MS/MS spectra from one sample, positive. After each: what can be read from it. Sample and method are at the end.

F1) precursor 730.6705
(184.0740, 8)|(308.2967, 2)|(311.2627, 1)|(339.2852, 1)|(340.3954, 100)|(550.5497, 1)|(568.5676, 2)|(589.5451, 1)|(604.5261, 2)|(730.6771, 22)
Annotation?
Candidate ion formulas, none certain: C47H88NO4+ (95% of fragment height). tR 387 s.

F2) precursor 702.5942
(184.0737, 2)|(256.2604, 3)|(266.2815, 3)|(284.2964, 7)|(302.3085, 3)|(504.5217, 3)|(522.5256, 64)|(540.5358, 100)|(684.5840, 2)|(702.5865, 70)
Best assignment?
Assigned ions: 540.5358 C34H70NO3+, 522.5256 C34H68NO2+, 284.2964 C18H38NO+. Likely the lipid HexCer 34:0;O2 (C40H79NO8, [M+H]+). tR 384 s.

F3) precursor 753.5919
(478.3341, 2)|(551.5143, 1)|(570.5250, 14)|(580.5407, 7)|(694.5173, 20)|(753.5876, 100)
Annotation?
Likely the lipid SM 36:1;O2 (C41H83N2O6P, [M+Na]+). tR 393 s.

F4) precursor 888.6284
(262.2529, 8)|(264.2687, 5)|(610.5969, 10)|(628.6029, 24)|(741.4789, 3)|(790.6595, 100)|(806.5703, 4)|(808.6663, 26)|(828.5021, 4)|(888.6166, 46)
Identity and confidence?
A weak lead: SHexCer 42:3;O2, C48H89NO11S, [M+H]+. tR 386 s.

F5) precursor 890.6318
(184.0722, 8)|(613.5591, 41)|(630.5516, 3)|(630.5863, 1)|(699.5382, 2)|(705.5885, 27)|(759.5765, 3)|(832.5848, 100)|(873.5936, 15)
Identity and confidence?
Tentative composition C48H90NO11S+. The selected precursor is its M+2 isotope peak. tR 376 s.

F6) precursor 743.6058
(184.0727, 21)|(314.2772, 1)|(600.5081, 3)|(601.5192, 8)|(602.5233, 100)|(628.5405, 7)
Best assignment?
Tentative composition C42H84N2O6P+. This scan alone may not settle the call. tR 385 s.

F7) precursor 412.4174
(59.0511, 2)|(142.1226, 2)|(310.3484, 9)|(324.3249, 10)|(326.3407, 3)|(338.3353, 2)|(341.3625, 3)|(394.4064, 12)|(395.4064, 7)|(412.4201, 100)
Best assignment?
Candidate ion formulas, none certain: C26H54NO2+ (51% of fragment height). The first would be C26H53NO2 as [M+H]+. Under C26H54NO2+: fragment formulas: 394.4064 C26H52NO+, 326.3407 C21H44NO+, 324.3249 C21H42NO+, 310.3484 C21H44N+. Neutral losses: H2O to 394.4064. tR 387 s.

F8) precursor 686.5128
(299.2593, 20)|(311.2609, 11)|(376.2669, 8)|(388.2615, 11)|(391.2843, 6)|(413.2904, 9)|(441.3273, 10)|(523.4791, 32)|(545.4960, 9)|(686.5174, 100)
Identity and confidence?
Tentative composition C38H73NO7P+. This scan alone may not settle the call. tR 384 s.

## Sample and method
Source: Mus musculus
Material: dorsal root ganglia
Time: 24 weeks of age
Strain: C57BL/6
Treatment: high-fat diet plus streptozotocin
Project: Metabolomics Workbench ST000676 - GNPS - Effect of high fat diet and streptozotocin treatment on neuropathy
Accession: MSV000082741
